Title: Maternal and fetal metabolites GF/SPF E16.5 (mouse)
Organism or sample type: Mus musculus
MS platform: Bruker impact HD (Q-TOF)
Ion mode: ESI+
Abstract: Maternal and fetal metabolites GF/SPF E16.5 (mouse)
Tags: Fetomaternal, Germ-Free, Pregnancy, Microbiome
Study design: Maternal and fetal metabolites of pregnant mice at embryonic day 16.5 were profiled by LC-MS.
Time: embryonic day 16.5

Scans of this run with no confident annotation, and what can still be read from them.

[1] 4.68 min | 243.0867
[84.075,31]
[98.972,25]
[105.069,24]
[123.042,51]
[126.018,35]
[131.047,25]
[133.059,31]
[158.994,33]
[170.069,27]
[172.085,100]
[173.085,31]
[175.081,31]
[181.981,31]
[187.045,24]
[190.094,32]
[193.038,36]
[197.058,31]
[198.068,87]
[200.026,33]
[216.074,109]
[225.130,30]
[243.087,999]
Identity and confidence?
Tentatively lumichrome, Cc1cc2nc3[nH]c(=O)[nH]c(=O)c3nc2cc1C (C12H10N4O2, [M+H]+).

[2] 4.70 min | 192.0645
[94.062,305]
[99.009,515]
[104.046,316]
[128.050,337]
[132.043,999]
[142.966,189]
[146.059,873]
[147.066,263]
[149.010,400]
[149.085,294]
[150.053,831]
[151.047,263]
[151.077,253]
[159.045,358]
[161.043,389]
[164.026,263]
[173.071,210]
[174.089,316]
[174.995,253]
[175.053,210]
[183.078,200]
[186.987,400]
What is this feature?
Neutral losses: C2H2O to 150.053, CH2O2 to 146.059, C2H4O2 to 132.043. Tentative formulas, best first: C10H10NO3+, score 0.83. Top candidate: [M+H]+ of C10H9NO3. Assuming C10H10NO3+: main product ions: 150.053 C8H8NO2+, 146.059 C9H8NO+, 132.043 C8H6NO+. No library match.

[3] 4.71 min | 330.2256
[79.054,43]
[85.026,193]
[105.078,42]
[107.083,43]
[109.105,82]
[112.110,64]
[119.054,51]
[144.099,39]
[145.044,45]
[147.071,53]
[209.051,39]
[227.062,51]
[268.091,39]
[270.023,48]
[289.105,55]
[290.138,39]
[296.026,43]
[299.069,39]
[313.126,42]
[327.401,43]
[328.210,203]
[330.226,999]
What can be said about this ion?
By mass alone: 112.110 C7H14N+, 79.054 C6H7+. No confident formula. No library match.

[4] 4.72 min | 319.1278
[136.078,62]
[188.071,92] "C11H10NO2+"
[197.081,70] "C10H13O4+"
[210.090,77] "C14H12NO+"
[212.087,65]
[227.087,68]
[227.124,104]
[228.105,154]
[237.099,70] "C15H13N2O+ loss of CH6O4"
[240.090,185]
[243.074,84] "C13H11N2O3+ loss of C3H8O2"
[255.114,429]
[256.094,277] "C15H14NO3+ loss of CH5NO2"
[256.117,270]
[257.102,86]
[266.078,84] "C16H12NO3+ loss of 2 H2O + NH3"
[274.103,62] "C15H16NO4+ loss of CH3NO"
[283.103,79] "C16H15N2O3+ loss of 2 H2O"
[301.080,96]
[301.117,999] "C16H17N2O4+ loss of H2O"
[302.101,867] "C16H16NO5+ loss of NH3"
[303.110,226]
Best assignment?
Best ion formula, uncertain: C16H19N2O5+.

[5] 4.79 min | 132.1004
[86.096,199] "C5H12N+ loss of CH2O2"
[113.964,82]
[115.055,49]
[132.102,999] "C6H14NO2+ (precursor)"
What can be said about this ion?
Best ion formula, uncertain: C6H14NO2+.
Ranked candidates for C6H13NO2 [M+H]+: 0.11 Isoleucine, CCC(C)C(N)C(=O)O; 0.89 not listed

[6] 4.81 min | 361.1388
[184.098,25]
[185.105,21] "C12H13N2+"
[199.083,24]
[199.121,57] "C13H15N2+"
[200.093,68]
[213.101,45] "C13H13N2O+"
[214.109,34]
[227.082,21] "C13H11N2O2+"
[227.115,73] "C14H15N2O+"
[228.086,21] "C10H14NO5+"
[241.097,44] "C14H13N2O2+"
[242.105,21]
[255.113,115] "C15H15N2O2+"
[271.104,38] "C15H15N2O3+ loss of C3H6O3"
[273.122,285] "C15H17N2O3+ loss of C3H4O3"
[274.123,30]
[283.107,121] "C16H15N2O3+ loss of C2H6O3"
[301.118,152] "C16H17N2O4+ loss of C2H4O2"
[333.143,79] "C17H21N2O5+ loss of CO"
[342.057,27]
[343.129,87] "C18H19N2O5+ loss of H2O"
[361.139,999] "C18H21N2O6+ (precursor)"
What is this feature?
Ion C18H21N2O6+, likely [M+H]+ of C18H20N2O6; structure open.

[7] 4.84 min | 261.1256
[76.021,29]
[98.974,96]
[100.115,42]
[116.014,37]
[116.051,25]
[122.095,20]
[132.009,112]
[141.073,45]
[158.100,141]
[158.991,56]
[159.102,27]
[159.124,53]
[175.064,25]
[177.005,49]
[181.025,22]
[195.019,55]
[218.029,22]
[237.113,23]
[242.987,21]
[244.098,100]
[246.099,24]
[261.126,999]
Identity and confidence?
Neutral losses: NH3 to 244.098. No confident formula. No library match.

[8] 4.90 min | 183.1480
[97.969,26]
[98.977,30]
[137.098,25]
[138.122,32]
[140.975,27]
[141.006,54]
[141.025,35]
[141.956,79]
[142.052,25]
[142.959,25]
[143.993,30]
[144.025,42]
[152.085,26]
[156.137,794] "C9H18NO+ loss of HCN"
[157.010,44]
[158.966,46]
[159.013,17]
[159.969,125]
[161.959,26]
[168.035,26]
[177.025,35]
[183.148,999] "C10H19N2O+ (precursor)"
Identity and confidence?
Ion C10H19N2O+, likely [M+H]+ of C10H18N2O; structure open. A better scan would help confirm this.

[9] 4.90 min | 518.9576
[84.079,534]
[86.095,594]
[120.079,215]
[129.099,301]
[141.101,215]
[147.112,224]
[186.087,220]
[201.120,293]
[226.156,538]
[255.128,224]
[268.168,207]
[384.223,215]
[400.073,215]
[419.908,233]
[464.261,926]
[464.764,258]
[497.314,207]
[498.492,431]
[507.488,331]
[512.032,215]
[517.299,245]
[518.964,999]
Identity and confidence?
By mass alone: 86.095 C5H12N+, 84.079 C5H10N+. Possible markers: 86.095 (leucine or isoleucine immonium), 84.079 (lysine or pipecolate immonium). No confident formula. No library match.

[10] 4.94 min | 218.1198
[88.038,37] "C3H6NO2+"
[95.087,40]
[97.098,81]
[98.975,42]
[113.058,35] "C6H9O2+"
[114.090,29] "C6H12NO+"
[114.127,195] "C7H16N+"
[115.004,39]
[115.130,45]
[126.022,24]
[131.000,39]
[137.060,39]
[143.113,31]
[171.993,31]
[172.074,40]
[172.114,258] "C9H18NS+ loss of CH2O2"
[173.083,31]
[176.971,68]
[190.014,52]
[193.091,31]
[201.095,221] "C10H17O2S+ loss of NH3"
[218.120,999] "C10H20NO2S+ (precursor)"
Identity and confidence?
Best ion formula, uncertain: C10H20NO2S+. A better scan would help confirm this.

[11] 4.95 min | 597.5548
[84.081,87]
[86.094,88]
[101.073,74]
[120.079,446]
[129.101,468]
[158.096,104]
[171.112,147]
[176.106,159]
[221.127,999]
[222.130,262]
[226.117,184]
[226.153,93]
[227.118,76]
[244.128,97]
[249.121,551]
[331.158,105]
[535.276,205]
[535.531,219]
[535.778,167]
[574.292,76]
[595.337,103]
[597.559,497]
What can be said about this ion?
By mass alone: 158.096 C11H12N+, 84.081 C5H10N+. Tentative formulas, best first: C36H73N2O4+, score 0.32. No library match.

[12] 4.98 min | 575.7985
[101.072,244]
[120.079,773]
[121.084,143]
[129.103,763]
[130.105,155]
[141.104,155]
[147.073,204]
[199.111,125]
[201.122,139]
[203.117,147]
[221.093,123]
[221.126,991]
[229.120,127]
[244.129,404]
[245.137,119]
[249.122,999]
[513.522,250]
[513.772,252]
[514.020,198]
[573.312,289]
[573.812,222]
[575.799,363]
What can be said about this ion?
By mass alone: 129.103 C6H13N2O+. No confident formula. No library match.

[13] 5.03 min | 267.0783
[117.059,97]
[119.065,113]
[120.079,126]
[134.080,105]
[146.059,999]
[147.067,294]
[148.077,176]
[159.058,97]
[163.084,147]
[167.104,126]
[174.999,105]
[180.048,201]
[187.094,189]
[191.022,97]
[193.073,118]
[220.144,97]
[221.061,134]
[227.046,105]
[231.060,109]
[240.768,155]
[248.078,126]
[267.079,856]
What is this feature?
Tentative formulas, best first: C12H15N2O3S+, score 0.28. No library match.

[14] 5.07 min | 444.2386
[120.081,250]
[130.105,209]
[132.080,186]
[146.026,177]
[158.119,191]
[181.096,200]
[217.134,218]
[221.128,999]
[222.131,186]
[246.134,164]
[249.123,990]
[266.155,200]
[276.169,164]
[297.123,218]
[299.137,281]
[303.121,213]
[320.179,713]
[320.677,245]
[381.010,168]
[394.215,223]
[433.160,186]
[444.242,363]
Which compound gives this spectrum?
By mass alone: 132.080 C9H10N+. No confident formula. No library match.

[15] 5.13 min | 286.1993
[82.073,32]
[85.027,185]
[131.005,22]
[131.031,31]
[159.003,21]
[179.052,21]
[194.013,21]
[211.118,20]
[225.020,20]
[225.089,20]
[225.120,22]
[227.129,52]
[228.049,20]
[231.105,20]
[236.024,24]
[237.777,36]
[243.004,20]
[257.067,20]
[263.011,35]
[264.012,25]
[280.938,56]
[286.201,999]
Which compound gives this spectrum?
Composition C15H28NO4+; not identified further. A better scan would help confirm this.
